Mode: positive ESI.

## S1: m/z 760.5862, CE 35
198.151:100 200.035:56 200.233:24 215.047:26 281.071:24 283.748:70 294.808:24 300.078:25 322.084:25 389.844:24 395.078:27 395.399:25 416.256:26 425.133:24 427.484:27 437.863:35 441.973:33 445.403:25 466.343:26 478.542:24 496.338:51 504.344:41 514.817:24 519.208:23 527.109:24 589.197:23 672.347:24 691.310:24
Tentative composition C42H83NO8P+. Retention time: 8.7 min.

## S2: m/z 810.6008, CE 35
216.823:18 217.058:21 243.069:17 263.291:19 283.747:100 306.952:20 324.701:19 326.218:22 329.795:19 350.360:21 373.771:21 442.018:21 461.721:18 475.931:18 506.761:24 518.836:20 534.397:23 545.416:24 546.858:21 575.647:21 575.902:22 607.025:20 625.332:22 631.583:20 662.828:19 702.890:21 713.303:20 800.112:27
Tentative composition C46H85NO8P+. Much of the strong signal is not assigned to this ion. Retention time: 8.8 min.

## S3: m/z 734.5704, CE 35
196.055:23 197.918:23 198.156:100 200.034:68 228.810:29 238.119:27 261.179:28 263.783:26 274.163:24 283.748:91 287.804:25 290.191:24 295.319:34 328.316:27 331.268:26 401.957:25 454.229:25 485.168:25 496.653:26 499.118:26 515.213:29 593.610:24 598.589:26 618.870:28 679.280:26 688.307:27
Tentative composition C40H81NO8P+. A better scan would help confirm this. Much of the strong signal is not assigned to this ion. Retention time: 8.8 min.

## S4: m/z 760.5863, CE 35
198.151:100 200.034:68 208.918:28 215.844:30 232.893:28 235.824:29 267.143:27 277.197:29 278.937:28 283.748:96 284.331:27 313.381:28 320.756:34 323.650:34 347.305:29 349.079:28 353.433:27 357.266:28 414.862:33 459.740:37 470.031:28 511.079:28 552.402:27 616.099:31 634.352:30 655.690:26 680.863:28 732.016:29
Tentative composition C42H83NO8P+. A better scan would help confirm this. Much of the strong signal is not assigned to this ion. Retention time: 8.8 min.

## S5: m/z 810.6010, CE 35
283.747:7 341.304:11[C21H41O3+] 506.358:38[C26H53NO6P+] 507.362:10 524.369:55[C26H55NO7P+] 525.373:12 526.327:56[C28H49NO6P+] 527.330:16 544.338:8[C28H51NO7P+] 626.518:17 627.533:100[C41H71O4+] 628.537:15 750.511:15 751.514:4
Probably PC 38:4, C46H84NO8P, as [M+H]+. Estimated probability 0.85. Retention time: 8.9 min.

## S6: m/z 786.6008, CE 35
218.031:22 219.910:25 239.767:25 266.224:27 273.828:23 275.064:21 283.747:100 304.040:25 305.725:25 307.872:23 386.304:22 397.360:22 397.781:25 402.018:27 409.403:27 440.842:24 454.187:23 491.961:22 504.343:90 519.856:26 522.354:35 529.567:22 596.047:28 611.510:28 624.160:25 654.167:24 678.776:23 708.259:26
Tentative composition C44H85NO8P+. Much of the strong signal is not assigned to this ion. Retention time: 8.9 min.

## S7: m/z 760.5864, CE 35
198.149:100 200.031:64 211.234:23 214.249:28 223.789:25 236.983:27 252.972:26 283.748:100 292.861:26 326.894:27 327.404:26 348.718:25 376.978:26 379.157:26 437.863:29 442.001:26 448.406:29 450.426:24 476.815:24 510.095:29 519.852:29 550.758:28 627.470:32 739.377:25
Composition C42H83NO8P+; not identified further. A better scan would help confirm this. Much of the strong signal is not assigned to this ion. Retention time: 8.9 min.

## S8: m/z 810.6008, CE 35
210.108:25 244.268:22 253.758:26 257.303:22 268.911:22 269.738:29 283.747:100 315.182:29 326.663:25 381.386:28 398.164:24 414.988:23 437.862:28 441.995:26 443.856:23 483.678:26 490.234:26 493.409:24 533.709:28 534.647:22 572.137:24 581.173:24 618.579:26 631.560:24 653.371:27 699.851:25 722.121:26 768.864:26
Tentative composition C46H85NO8P+. Much of the strong signal is not assigned to this ion. Retention time: 8.9 min.

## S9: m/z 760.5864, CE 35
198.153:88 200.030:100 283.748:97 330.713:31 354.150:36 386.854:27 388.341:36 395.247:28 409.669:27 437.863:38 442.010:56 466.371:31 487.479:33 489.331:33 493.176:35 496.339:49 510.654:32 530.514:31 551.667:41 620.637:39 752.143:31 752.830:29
Composition C42H83NO8P+; not identified further. A better scan would help confirm this. Retention time: 8.9 min.

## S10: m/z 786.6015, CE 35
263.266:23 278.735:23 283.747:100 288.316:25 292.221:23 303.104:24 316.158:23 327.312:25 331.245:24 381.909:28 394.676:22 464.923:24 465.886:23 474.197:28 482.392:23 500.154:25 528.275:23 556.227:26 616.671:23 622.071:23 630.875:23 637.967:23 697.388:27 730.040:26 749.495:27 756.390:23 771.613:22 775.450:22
Tentative composition C44H85NO8P+. A better scan would help confirm this. Much of the strong signal is not assigned to this ion. Retention time: 9.0 min.

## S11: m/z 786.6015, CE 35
209.027:4 236.981:4 283.747:17 303.788:4 313.057:4 360.440:4 369.209:13 385.106:4 390.826:4 402.063:4 404.207:4 407.833:4 437.864:4 479.333:5 496.337:6[C24H51NO7P+] 497.341:7 504.343:7[C26H51NO6P+] 505.345:11 523.357:5 532.187:4 548.366:5 568.339:4 591.422:4 603.533:100[C39H71O4+] 604.537:8 621.743:4 631.492:4 745.446:9
Tentative composition C44H85NO8P+. Likely class: Glycerophospholipids. Estimated probability 0.57. Retention time: 9.0 min.

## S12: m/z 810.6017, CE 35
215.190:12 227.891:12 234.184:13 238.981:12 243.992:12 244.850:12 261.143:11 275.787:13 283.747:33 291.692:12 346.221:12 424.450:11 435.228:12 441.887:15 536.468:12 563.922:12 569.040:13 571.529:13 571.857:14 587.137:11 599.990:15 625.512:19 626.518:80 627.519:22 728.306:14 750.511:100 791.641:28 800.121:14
Tentative composition C46H85NO8P+. A better scan would help confirm this. Much of the strong signal is not assigned to this ion. Retention time: 9.0 min.

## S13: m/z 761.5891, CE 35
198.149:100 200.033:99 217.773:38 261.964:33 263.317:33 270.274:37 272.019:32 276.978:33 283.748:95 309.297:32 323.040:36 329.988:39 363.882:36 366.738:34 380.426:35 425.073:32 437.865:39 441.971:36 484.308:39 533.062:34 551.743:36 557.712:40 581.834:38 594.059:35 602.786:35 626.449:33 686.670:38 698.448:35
Tentative composition C42H83NO8P+. The selected precursor is its M+1 isotope peak. Retention time: 9.0 min.

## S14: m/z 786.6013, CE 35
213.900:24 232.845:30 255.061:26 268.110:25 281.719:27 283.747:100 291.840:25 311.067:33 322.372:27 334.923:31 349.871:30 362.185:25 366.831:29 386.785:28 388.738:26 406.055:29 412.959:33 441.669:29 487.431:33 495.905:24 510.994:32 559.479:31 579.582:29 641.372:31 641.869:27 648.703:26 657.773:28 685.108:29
Composition C44H85NO8P+; not identified further. A better scan would help confirm this. Much of the strong signal is not assigned to this ion. Retention time: 9.1 min.

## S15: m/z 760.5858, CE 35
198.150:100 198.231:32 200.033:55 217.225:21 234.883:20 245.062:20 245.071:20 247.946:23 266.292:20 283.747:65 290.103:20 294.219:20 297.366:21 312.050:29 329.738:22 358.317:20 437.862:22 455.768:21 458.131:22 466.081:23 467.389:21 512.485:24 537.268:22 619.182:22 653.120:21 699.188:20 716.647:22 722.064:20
Composition C42H83NO8P+; not identified further. A better scan would help confirm this. Much of the strong signal is not assigned to this ion. Retention time: 9.1 min.

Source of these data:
Instrument: Thermo LTQ XL
Run details: run type: pooled QC; method: reversed phase C18 UPLC, LTQ XL; chromatography: Reversed phase; ACQUITY UPLC BEH C18 (50 x 2.1mm,1.7um); material: Lung
Study: Tissue Lipidomic Profiling for Detection of Non-Small Cell Lung Cancer
